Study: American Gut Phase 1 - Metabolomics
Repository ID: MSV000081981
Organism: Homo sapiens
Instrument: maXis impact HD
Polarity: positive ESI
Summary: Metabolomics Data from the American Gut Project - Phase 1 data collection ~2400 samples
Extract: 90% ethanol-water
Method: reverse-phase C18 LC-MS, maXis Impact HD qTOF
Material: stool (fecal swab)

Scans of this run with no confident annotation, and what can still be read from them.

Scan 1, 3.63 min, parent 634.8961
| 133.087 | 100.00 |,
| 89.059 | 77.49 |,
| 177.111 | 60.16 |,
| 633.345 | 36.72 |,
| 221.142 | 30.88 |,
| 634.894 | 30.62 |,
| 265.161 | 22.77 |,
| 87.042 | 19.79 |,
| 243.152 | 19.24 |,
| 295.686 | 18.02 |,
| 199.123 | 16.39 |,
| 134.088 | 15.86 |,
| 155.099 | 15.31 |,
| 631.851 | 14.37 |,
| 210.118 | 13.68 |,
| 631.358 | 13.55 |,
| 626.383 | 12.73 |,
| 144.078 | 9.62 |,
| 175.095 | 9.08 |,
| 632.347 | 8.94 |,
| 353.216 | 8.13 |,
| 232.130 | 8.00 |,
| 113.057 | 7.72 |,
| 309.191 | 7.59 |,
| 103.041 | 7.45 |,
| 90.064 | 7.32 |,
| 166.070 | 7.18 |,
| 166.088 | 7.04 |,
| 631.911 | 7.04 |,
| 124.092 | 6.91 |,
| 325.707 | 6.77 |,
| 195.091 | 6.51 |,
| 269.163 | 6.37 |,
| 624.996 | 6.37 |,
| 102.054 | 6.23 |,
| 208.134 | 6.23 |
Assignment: Low-mass fragments fit 102.054 C4H8NO2+, 89.059 C4H9O2+. Possible markers: 89.059 (polyethylene glycol unit).

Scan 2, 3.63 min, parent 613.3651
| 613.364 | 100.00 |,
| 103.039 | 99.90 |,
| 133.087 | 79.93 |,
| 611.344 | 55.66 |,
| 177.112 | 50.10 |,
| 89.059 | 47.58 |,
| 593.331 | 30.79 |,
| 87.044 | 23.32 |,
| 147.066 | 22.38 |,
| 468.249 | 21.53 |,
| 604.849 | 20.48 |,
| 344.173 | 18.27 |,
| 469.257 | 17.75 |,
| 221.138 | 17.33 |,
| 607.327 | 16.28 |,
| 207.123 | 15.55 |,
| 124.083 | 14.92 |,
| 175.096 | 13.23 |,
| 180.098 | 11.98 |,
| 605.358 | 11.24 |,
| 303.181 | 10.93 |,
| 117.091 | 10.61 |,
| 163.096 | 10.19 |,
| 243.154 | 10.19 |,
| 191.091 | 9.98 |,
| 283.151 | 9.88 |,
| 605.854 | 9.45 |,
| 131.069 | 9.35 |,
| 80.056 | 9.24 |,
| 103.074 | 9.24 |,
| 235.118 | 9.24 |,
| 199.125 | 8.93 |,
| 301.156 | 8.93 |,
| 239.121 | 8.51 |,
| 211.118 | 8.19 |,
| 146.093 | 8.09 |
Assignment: Low-mass fragments fit 117.091 C6H13O2+, 103.039 C4H7O3+, 89.059 C4H9O2+, 87.044 C4H7O2+. Possible markers: 89.059 (polyethylene glycol unit).

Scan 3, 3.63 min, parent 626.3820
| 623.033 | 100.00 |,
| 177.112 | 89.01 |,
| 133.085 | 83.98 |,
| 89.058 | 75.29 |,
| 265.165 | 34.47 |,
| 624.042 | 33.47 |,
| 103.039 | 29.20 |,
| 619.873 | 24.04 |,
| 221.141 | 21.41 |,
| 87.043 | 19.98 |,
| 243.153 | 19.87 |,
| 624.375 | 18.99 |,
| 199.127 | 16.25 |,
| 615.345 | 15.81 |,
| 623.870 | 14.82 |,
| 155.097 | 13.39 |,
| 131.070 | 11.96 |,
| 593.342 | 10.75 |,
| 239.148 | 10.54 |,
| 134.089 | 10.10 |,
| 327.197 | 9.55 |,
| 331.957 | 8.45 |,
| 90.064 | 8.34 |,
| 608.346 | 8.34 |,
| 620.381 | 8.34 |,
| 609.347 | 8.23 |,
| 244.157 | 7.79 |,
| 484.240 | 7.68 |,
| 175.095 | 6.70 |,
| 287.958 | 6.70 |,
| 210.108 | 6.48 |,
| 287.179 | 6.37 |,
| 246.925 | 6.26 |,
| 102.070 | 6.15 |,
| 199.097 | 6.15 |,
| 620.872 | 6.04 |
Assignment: Low-mass fragments fit 103.039 C4H7O3+, 89.058 C4H9O2+, 87.043 C4H7O2+. Possible markers: 89.058 (polyethylene glycol unit).

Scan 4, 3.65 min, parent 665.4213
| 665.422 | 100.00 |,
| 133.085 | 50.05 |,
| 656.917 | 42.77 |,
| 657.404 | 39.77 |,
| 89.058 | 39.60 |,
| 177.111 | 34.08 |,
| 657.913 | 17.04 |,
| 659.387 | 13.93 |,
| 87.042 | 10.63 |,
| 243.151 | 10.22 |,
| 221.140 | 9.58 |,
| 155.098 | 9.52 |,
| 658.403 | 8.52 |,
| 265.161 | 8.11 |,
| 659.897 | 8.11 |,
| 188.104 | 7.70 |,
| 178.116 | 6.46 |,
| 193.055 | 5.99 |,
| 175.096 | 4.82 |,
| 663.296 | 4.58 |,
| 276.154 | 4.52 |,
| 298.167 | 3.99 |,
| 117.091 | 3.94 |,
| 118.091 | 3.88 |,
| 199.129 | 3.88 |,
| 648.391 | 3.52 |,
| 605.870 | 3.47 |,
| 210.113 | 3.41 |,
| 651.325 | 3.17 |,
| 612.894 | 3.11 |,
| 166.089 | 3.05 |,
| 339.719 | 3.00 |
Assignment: Ion formula probably C32H66KO11+. This scan alone may not settle the call.

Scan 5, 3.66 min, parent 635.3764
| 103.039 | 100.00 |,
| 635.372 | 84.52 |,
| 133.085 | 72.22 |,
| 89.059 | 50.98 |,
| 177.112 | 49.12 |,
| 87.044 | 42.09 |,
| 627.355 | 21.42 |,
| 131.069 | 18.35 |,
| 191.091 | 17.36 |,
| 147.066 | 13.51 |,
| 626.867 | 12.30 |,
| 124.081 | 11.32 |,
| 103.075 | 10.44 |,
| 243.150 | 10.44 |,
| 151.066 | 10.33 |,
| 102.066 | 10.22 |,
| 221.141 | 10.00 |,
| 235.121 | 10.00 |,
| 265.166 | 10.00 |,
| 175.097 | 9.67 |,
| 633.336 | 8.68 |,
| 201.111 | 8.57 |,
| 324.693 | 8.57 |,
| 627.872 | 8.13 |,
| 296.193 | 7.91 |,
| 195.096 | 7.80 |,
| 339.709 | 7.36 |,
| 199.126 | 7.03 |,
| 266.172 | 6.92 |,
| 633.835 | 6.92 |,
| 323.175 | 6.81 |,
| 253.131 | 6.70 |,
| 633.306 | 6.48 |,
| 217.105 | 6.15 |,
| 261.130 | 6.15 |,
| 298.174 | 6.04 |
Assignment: Low-mass fragments fit 103.075 C5H11O2+, 103.039 C4H7O3+, 102.066 C3H8N3O+, 89.059 C4H9O2+, 87.044 C4H7O2+. Possible markers: 89.059 (polyethylene glycol unit).

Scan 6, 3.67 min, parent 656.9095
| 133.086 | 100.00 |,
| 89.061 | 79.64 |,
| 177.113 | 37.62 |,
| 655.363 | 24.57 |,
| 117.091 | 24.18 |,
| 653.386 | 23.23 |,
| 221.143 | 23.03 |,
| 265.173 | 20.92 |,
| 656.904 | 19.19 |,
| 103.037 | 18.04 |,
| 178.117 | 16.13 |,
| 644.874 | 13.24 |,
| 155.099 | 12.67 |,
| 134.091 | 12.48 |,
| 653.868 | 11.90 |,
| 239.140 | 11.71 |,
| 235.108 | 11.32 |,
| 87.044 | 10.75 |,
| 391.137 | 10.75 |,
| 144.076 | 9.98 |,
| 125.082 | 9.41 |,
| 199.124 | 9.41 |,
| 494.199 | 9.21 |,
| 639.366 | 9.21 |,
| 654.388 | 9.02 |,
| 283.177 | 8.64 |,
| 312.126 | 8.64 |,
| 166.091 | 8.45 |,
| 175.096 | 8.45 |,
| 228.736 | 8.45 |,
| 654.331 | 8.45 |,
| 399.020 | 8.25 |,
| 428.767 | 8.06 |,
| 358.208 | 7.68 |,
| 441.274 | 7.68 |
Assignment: Low-mass fragments fit 144.076 C5H10N3O2+, 117.091 C6H13O2+, 87.044 C4H7O2+.

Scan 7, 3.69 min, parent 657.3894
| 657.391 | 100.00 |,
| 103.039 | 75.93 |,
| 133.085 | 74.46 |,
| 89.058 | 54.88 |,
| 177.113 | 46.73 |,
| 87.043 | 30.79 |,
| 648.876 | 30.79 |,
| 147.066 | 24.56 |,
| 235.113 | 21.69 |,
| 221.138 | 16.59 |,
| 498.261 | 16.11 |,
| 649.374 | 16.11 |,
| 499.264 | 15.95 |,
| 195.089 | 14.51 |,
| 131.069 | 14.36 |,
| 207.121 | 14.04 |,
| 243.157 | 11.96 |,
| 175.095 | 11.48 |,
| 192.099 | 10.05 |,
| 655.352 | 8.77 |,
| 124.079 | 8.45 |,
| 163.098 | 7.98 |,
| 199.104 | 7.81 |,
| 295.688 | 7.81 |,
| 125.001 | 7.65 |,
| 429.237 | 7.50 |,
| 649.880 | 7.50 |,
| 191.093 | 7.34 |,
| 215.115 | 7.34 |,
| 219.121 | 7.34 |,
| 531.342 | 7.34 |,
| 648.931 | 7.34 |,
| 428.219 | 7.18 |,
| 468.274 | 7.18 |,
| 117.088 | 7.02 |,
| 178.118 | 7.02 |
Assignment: Low-mass fragments fit 103.039 C4H7O3+, 89.058 C4H9O2+, 87.043 C4H7O2+. Possible markers: 89.058 (polyethylene glycol unit).

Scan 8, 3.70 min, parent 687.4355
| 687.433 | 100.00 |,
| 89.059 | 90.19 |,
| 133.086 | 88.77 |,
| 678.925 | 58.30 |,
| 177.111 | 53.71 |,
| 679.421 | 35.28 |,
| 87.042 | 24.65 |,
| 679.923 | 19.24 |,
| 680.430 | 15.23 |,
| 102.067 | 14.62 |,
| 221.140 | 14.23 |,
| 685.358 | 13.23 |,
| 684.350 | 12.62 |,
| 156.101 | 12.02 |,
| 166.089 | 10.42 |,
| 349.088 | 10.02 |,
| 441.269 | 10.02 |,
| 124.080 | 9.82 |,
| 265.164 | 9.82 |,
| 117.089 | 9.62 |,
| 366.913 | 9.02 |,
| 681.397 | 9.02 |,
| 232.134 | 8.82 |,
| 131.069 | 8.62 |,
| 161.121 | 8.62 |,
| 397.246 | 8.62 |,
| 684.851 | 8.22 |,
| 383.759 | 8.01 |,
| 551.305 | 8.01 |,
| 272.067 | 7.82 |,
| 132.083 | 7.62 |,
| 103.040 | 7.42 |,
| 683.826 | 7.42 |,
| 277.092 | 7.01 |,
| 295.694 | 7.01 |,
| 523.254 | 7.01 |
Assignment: Low-mass fragments fit 133.086 C6H13O3+, 89.059 C4H9O2+. Possible markers: 133.086 (polyethylene glycol unit), 89.059 (polyethylene glycol unit).

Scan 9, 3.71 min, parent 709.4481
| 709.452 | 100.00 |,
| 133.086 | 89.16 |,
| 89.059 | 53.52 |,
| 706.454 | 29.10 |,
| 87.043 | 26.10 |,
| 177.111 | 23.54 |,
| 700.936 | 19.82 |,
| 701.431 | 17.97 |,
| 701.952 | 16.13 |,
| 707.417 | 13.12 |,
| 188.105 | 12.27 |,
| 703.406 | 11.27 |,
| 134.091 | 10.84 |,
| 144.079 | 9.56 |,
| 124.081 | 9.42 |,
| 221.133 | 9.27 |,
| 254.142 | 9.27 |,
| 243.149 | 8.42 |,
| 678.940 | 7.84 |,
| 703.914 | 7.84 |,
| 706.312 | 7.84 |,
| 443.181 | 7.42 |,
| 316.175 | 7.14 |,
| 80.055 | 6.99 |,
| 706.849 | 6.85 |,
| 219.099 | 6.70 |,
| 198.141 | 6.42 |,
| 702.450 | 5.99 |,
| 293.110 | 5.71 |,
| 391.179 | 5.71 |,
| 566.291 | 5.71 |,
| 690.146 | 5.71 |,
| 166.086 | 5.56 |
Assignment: Low-mass fragments fit 133.086 C6H13O3+, 89.059 C4H9O2+, 87.043 C4H7O2+. Possible markers: 133.086 (polyethylene glycol unit), 89.059 (polyethylene glycol unit).

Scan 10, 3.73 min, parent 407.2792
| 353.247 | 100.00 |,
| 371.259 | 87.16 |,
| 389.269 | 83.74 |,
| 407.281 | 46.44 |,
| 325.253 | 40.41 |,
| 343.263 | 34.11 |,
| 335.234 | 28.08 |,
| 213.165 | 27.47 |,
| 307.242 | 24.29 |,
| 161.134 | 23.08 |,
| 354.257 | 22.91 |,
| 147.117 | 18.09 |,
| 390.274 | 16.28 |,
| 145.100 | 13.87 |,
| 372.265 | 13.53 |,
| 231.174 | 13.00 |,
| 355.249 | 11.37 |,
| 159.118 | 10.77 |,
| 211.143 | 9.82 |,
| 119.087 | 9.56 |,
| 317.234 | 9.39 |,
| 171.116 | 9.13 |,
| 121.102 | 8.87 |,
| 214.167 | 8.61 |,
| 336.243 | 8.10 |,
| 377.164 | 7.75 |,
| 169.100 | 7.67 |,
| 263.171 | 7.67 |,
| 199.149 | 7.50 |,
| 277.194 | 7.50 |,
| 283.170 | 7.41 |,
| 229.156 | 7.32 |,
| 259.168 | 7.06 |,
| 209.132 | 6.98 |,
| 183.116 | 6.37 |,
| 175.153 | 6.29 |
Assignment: Tentatively 3-alpha-7-beta-12-keto, CC(CCC(=O)O)C1CCC2C3C(O)CC4CC(O)CCC4(C)C3CC(=O)C12C (C24H38O5, [M+H]+). (p = 0.55).
Assigned peaks: m/z 145.100 C11H13+; m/z 147.117 C11H15+; m/z 169.100 C13H13+; m/z 171.116 C13H15+; m/z 183.116 C14H15+; m/z 209.132 C16H17+ loss of C8H22O5; m/z 231.174 C16H23O+ loss of C8H16O4; m/z 259.168 C17H23O2+ loss of C7H16O3; m/z 277.194 C21H25+ loss of C3H14O5; m/z 307.242 C23H31+ loss of CH8O5; m/z 325.253 C23H33O+ loss of CH6O4; m/z 335.234 C24H31O+ loss of H8O4; m/z 343.263 C23H35O2+ loss of CH2O2 + H2O; m/z 353.247 C24H33O2+ loss of 3 H2O; m/z 389.269 C24H37O4+ loss of H2O; m/z 407.281 precursor
Possible structures for C24H38O5 [M+H]+ (probability): 3-alpha-7-beta-12-keto, CC(CCC(=O)O)C1CCC2C3C(O)CC4CC(O)CCC4(C)C3CC(=O)C12C, p=0.55; 3alpha,12beta-Dihydroxy-11-oxo-5beta-cholan-24-oic Acid, CC(CCC(=O)O)C1CCC2C3CCC4CC(O)CCC4(C)C3C(=O)C(O)C12C, p=0.05; CC(CCC(=O)O)C1CC(=O)C2C3CCC4CC(O)CCC4(C)C3CC(O)C12C, p=0.04; other, p=0.36

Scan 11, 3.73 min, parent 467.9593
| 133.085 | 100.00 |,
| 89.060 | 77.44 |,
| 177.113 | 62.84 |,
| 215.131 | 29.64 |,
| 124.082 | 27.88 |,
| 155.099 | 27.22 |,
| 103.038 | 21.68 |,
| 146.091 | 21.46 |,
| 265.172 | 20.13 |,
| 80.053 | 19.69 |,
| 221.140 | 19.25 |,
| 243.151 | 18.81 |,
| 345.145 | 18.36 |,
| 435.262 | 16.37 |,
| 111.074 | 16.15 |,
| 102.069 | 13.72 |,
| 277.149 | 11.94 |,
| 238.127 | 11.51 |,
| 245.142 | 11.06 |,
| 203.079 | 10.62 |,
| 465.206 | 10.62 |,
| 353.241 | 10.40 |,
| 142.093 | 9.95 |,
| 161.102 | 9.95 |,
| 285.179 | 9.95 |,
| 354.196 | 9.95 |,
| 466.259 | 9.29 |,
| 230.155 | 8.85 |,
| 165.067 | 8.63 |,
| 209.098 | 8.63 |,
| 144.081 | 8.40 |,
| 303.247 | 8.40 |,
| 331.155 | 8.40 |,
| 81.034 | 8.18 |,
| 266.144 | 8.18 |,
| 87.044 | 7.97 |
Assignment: Low-mass fragments fit 146.091 C5H12N3O2+, 144.081 C10H10N+, 103.038 C4H7O3+, 89.060 C4H9O2+, 87.044 C4H7O2+, 81.034 C5H5O+. Possible markers: 89.060 (polyethylene glycol unit).

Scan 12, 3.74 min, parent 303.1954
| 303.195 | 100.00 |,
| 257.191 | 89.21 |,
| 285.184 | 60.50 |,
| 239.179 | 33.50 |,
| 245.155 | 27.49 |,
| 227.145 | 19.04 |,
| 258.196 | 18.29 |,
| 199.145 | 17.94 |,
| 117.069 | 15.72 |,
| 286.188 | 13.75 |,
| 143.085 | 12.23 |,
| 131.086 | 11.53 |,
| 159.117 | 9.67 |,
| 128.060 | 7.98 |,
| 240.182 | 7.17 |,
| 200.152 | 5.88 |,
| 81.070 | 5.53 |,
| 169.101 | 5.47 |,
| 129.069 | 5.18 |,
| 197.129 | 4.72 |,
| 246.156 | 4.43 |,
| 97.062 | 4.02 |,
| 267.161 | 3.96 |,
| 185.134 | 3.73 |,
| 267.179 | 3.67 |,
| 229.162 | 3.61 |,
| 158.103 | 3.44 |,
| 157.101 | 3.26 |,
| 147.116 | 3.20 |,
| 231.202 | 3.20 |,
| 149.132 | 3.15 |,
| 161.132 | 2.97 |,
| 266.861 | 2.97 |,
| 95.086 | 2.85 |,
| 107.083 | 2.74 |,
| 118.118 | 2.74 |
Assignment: The ion is C19H27O3+. This scan alone may not settle the call.

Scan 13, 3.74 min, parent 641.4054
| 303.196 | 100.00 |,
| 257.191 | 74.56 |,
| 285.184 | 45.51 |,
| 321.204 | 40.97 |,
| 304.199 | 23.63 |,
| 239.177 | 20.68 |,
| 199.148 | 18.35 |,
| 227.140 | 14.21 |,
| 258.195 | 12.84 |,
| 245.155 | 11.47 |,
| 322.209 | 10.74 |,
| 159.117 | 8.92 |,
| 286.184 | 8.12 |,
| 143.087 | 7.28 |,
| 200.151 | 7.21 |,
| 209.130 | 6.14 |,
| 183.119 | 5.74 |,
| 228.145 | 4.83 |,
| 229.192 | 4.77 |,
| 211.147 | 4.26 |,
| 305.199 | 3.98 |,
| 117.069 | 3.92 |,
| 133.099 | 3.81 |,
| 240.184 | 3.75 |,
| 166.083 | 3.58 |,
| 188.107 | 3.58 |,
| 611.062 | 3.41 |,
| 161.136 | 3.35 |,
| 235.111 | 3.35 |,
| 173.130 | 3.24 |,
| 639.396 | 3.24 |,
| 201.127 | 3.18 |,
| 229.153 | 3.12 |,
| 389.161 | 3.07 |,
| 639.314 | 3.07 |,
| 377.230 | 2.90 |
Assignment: The ion is C38H57O8+. This scan alone may not settle the call.

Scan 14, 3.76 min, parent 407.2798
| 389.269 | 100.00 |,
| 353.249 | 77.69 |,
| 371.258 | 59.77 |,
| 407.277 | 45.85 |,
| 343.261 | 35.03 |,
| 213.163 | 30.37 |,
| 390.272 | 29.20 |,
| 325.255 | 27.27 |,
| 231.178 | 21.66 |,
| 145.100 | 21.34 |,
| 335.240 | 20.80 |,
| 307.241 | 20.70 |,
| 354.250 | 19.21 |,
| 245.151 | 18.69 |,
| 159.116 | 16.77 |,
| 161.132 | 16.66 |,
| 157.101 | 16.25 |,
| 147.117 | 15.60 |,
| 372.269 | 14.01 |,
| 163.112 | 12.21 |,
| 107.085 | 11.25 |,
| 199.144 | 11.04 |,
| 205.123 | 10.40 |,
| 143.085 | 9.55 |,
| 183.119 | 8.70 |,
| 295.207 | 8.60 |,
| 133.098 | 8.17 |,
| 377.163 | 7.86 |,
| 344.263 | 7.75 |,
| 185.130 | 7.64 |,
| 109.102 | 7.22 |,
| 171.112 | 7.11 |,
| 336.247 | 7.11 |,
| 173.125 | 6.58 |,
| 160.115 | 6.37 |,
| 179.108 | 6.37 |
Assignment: Likely 3-alpha-7-beta-12-keto, CC(CCC(=O)O)C1CCC2C3C(O)CC4CC(O)CCC4(C)C3CC(=O)C12C or a close isomer (C24H38O5, [M+H]+). (p = 0.75).
Assigned peaks: m/z 107.085 C8H11+; m/z 143.085 C11H11+; m/z 145.100 C11H13+; m/z 147.117 C11H15+; m/z 157.101 C12H13+; m/z 159.116 C12H15+; m/z 161.132 C12H17+; m/z 163.112 C11H15O+; m/z 213.163 C16H21+ loss of C8H18O5; m/z 245.151 C16H21O2+ loss of C8H18O3; m/z 307.241 C23H31+ loss of CH8O5; m/z 343.261 C23H35O2+ loss of CH2O2 + H2O; m/z 371.258 C24H35O3+ loss of 2 H2O; m/z 389.269 C24H37O4+ loss of H2O; m/z 407.277 precursor
Possible structures for C24H38O5 [M+H]+ (probability): 3-alpha-7-beta-12-keto, CC(CCC(=O)O)C1CCC2C3C(O)CC4CC(O)CCC4(C)C3CC(=O)C12C, p=0.24; CC(CCC(=O)O)C1CCC2C3C(=O)CC4CC(O)CCC4(C)C3C(O)CC12C, p=0.09; 3alpha,12beta-Dihydroxy-11-oxo-5beta-cholan-24-oic Acid, CC(CCC(=O)O)C1CCC2C3CCC4CC(O)CCC4(C)C3C(=O)C(O)C12C, p=0.08; CC(CCC(=O)O)C1CC(=O)C2C3CCC4CC(O)CCC4(C)C3CC(O)C12C, p=0.03; other, p=0.56

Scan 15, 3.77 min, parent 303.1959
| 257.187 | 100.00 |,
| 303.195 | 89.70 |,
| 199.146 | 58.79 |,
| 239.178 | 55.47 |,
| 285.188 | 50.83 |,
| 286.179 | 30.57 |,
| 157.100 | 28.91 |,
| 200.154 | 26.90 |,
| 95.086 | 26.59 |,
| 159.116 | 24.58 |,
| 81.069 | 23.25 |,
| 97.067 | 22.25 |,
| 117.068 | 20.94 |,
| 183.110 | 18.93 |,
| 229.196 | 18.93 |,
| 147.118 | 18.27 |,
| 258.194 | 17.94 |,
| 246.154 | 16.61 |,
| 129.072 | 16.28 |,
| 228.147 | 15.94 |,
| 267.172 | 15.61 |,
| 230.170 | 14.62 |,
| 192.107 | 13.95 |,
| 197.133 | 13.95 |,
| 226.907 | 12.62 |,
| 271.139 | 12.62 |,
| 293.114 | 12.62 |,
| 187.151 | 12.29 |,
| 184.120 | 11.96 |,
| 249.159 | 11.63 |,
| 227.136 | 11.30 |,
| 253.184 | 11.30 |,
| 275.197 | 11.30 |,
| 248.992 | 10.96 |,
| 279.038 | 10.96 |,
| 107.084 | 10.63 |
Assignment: The ion is C19H27O3+.
